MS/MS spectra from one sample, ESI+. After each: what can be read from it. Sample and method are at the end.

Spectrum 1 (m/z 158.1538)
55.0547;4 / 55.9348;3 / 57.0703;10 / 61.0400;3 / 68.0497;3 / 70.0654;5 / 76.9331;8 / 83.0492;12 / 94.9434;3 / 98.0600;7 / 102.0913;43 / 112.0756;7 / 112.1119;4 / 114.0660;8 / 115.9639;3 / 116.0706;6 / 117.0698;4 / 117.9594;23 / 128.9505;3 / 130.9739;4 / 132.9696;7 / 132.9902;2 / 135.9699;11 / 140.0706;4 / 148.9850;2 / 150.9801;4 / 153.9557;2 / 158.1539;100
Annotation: C9H20NO+; most likely C9H19NO as [M+H]+. No structure assigned. Elutes at 10.3 min.

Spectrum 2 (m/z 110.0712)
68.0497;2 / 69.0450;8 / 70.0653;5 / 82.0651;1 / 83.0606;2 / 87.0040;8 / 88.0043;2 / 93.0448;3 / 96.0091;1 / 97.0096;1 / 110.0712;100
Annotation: Composition C5H8N3+; not identified further. Confidence 1.00. Elutes at 10.9 min.
Fragment ions: 68.0497: C4H6N+ (CH2N2 lost); 69.0450: C3H5N2+ (C2H3N lost); 70.0653: C4H8N+ (CN2 lost); 83.0606: C4H7N2+ (HCN lost); 93.0448: C5H5N2+ (NH3 lost); 110.0712: precursor

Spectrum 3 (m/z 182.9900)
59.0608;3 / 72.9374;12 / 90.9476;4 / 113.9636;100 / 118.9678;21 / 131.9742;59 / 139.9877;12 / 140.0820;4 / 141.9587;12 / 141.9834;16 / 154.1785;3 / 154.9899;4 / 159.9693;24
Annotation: Likely inorganic or metal-containing ion. Confidence 0.80. Elutes at 10.9 min.

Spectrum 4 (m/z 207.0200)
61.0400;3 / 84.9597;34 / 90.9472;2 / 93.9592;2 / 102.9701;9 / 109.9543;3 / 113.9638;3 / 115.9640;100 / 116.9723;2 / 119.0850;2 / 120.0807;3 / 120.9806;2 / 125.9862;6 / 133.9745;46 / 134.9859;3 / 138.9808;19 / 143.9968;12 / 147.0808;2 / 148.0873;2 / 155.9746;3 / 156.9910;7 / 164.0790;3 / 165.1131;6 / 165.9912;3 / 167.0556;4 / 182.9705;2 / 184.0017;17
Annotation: Likely inorganic or metal-containing ion. Confidence 0.80. Elutes at 10.3 min.

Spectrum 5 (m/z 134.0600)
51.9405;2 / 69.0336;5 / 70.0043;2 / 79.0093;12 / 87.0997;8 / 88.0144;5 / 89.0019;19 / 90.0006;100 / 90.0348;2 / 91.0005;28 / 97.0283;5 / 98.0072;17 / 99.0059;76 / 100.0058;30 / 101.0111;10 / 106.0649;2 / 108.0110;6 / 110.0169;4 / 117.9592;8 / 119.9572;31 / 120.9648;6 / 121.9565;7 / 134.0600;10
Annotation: Best ion formula, uncertain: C8H8NO+. May be an in-source fragment. Much of the strong signal is not assigned to this ion. Elutes at 10.3 min.

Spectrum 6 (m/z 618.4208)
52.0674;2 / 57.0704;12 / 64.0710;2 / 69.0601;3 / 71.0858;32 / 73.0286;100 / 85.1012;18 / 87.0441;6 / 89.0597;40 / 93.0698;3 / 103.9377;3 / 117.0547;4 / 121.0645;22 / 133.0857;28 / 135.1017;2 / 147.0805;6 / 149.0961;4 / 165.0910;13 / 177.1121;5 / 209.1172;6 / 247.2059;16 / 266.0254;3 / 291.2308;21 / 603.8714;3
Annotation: Best ion formula, uncertain: C32H60NO10+. Confidence 0.63. Elutes at 10.7 min.
Structure candidates for C32H56O10 [M+NH4]+, most likely first: 0.10 CCCCCCCCCc1ccc(OCCOCCOCCOCCOCCOCCOCCOCCOC=O)cc1 (in silico); 0.04 CCCCCCCCCc1ccc(OCCOCCOCCOCCOCCOCCOCCOCCC(=O)O)cc1; 0.86 other
Fragment ions: 57.0704: C4H9+; 71.0858: C5H11+; 73.0286: C3H5O2+; 85.1012: C6H13+; 87.0441: C4H7O2+; 89.0597: C4H9O2+; 121.0645: C8H9O+; 133.0857: C6H13O3+; 147.0805: C10H11O+; 165.0910: C10H13O2+; 177.1121: C8H17O4+; 209.1172: C12H17O3+; 247.2059: C17H27O+; 291.2308: C19H31O2+

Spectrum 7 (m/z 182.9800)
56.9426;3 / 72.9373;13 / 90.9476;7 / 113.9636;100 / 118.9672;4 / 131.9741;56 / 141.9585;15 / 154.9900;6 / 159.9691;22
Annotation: Likely inorganic or metal-containing ion. Confidence 0.80. Elutes at 10.6 min.

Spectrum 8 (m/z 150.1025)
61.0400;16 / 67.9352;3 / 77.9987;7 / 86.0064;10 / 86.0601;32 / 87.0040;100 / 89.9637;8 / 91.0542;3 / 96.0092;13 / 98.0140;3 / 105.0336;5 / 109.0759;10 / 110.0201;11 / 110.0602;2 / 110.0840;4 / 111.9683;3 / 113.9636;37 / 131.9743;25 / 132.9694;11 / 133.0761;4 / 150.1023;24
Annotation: Best ion formula, uncertain: C8H12N3+. The call may need more than this one scan. Much of the strong signal is not assigned to this ion. Elutes at 10.5 min.

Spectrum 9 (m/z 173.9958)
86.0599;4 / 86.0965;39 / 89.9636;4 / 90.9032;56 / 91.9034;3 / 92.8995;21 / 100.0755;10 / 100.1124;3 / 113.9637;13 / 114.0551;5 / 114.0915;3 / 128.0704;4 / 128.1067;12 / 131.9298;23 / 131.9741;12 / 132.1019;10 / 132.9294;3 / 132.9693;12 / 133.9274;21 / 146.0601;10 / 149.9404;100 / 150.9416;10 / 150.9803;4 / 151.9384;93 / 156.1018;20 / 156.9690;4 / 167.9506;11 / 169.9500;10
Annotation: Unassigned. Elutes at 10.6 min.

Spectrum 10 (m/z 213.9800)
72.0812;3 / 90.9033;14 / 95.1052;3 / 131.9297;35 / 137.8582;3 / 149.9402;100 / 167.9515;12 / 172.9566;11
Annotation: Likely inorganic or metal-containing ion. Confidence 0.80. Elutes at 10.8 min.

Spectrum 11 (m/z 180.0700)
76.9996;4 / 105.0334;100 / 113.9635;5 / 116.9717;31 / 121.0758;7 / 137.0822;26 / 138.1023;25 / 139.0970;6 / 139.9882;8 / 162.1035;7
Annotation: Small ions: 121.0758 C7H9N2+. Elutes at 11.3 min.

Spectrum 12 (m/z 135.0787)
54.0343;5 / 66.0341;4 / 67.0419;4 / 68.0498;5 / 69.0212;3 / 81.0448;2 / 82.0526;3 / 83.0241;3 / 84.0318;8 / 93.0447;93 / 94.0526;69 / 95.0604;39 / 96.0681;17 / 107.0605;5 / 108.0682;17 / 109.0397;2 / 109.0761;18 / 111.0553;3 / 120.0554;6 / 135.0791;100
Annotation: Neutral losses: HCN to 108.0682. Small ions: 120.0554 C6H6N3+, 107.0605 C6H7N2+, 95.0604 C5H7N2+, 93.0447 C5H5N2+, 68.0498 C4H6N+. Elutes at 12.0 min.

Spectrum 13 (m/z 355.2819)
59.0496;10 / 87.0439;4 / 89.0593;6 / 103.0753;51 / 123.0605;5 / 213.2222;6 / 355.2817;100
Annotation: Small ions: 103.0753 C5H11O2+, 89.0593 C4H9O2+, 87.0439 C4H7O2+, 59.0496 C3H7O+. Candidate ion formulas, none certain: C19H40NaO4+ 0.08. Elutes at 10.7 min.

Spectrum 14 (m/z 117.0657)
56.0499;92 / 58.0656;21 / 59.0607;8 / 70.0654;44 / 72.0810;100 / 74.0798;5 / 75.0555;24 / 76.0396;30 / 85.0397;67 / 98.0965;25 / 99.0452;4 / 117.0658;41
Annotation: Composition C4H9N2O2+; not identified further. Confidence 1.00. Elutes at 11.2 min.
Fragment ions: 56.0499: C3H6N+ (CH3NO2 lost); 58.0656: C3H8N+ (CHNO2 lost); 59.0607: C2H7N2+ (C2H2O2 lost); 75.0555: C2H7N2O+ (C2H2O lost); 76.0396: C2H6NO2+ (C2H3N lost); 85.0397: C3H5N2O+ (CH4O lost); 117.0658: precursor

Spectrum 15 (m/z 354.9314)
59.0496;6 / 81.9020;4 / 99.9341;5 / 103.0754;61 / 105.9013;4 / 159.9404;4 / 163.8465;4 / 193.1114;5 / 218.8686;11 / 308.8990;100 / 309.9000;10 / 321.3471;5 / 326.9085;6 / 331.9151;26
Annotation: Likely inorganic or metal-containing ion. Confidence 0.80. Elutes at 10.5 min.

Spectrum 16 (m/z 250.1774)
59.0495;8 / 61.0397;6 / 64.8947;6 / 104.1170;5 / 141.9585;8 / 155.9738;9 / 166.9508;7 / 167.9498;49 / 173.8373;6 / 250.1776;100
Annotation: Composition C13H25NNaO2+; not identified further. This ion alone may not settle the call. Elutes at 10.3 min.

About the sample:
Instrument: Q Exactive
Method: C18 RP-UHPLC positive mode, Q Exactive
Run type: blank
Data set: SEED Grants - - Urine
Tags: GNPS, Urine, SEED Grants, Metabolomics
